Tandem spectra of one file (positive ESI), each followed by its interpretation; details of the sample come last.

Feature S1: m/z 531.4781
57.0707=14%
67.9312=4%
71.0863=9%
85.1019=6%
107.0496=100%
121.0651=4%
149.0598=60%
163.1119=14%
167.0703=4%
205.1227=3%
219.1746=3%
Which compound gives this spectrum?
Likely Irganox 1076, CCCCCCCCCCCCCCCCCCOC(=O)CCc1cc(C(C)(C)C)c(O)c(C(C)(C)C)c1 or a close isomer (C35H62O3, [M+H]+). Class: Fatty Acyls. Confidence 0.77. tR 1936 s.
Ranked candidates for C35H62O3 [M+H]+: Irganox 1076, CCCCCCCCCCCCCCCCCCOC(=O)CCc1cc(C(C)(C)C)c(O)c(C(C)(C)C)c1 (0.77); octadecyl 3-[3,5-di(butan-2-yl)-4-hydroxyphenyl]propanoate, CCCCCCCCCCCCCCCCCCOC(=O)CCc1cc(C(C)CC)c(O)c(C(C)CC)c1 (0.04); not listed (0.19)
Peak formulas, by exact mass: 57.0707: C4H9+; 71.0863: C5H11+; 85.1019: C6H13+; 107.0496: C7H7O+; 149.0598: C9H9O2+; 163.1119: C11H15O+; 167.0703: C9H11O3+

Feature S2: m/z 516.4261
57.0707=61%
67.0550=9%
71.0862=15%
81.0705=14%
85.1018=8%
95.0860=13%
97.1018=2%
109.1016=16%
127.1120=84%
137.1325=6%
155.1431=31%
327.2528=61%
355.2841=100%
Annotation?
Ion formula C29H58NO6+; adduct and structure open. Class: Glycerolipids. Confidence 1.00. tR 1939 s.
Peak formulas, by exact mass: 57.0707: C4H9+; 67.0550: C5H7+; 71.0862: C5H11+; 81.0705: C6H9+; 85.1018: C6H13+; 95.0860: C7H11+; 109.1016: C8H13+; 127.1120: C8H15O+; 137.1325: C10H17+; 155.1431: C10H19O+

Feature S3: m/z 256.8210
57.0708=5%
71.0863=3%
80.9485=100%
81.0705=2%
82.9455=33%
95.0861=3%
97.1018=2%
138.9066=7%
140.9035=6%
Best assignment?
Likely inorganic or metal-containing ion. Confidence 0.80. tR 1936 s.

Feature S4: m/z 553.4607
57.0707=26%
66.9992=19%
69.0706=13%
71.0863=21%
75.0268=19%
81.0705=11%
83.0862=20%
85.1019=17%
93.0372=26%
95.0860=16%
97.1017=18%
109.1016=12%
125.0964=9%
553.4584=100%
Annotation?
Likely Irganox 1076, CCCCCCCCCCCCCCCCCCOC(=O)CCc1cc(C(C)(C)C)c(O)c(C(C)(C)C)c1 or a close isomer (C35H62O3, [M+Na]+). Class: Fatty Acyls. This ion alone may not settle the call. Confidence 0.71. tR 1932 s.
Peak formulas, by exact mass: 57.0707: C4H9+; 69.0706: C5H9+; 71.0863: C5H11+; 81.0705: C6H9+; 83.0862: C6H11+; 85.1019: C6H13+; 95.0860: C7H11+; 97.1017: C7H13+; 109.1016: C8H13+; 125.0964: C8H13O+; 553.4584: precursor

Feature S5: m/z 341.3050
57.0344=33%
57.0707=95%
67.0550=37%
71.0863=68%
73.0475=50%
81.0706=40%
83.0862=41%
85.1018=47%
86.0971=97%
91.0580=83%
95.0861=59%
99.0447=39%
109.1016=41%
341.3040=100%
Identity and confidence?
By mass alone: 109.1016 C8H13+, 99.0447 C5H7O2+, 95.0861 C7H11+, 86.0971 C5H12N+, 85.1018 C6H13+, 83.0862 C6H11+, 81.0706 C6H9+, 71.0863 C5H11+, 67.0550 C5H7+. tR 1936 s.

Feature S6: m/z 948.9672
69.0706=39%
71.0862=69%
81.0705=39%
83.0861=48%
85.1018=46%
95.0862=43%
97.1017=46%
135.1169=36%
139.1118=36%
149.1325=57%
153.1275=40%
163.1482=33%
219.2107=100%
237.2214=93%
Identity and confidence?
By mass alone: 163.1482 C12H19+, 153.1275 C10H17O+, 149.1325 C11H17+, 139.1118 C9H15O+, 135.1169 C10H15+, 97.1017 C7H13+, 95.0862 C7H11+, 85.1018 C6H13+, 83.0861 C6H11+, 81.0705 C6H9+, 71.0862 C5H11+, 69.0706 C5H9+. tR 1939 s.

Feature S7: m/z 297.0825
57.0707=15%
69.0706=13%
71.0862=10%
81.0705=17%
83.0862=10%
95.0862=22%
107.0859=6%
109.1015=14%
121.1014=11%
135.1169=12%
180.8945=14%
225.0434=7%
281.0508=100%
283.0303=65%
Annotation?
By mass alone: 95.0862 C7H11+, 83.0862 C6H11+, 81.0705 C6H9+, 71.0862 C5H11+, 69.0706 C5H9+. tR 1942 s.

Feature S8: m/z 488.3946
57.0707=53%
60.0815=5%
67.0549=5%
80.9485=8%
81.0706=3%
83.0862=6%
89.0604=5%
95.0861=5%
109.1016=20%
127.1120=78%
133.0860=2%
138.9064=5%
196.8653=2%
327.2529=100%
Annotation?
Tentative composition C27H54NO6+. tR 1939 s.
Peak formulas, by exact mass: 57.0707: C4H9+; 67.0549: C5H7+; 83.0862: C6H11+; 95.0861: C7H11+; 109.1016: C8H13+; 127.1120: C8H15O+

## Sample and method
Species named by the depositors: Bathymodiolus antarcticus|1684310
MS platform: Q Exactive
Preparation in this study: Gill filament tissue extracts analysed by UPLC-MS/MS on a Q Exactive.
Material: gill filament
Project: MetaboLights MTBLS746 - GNPS Spatial metabolomics of in situ, host-microbe interactions (UPLC-MS/MS assay)
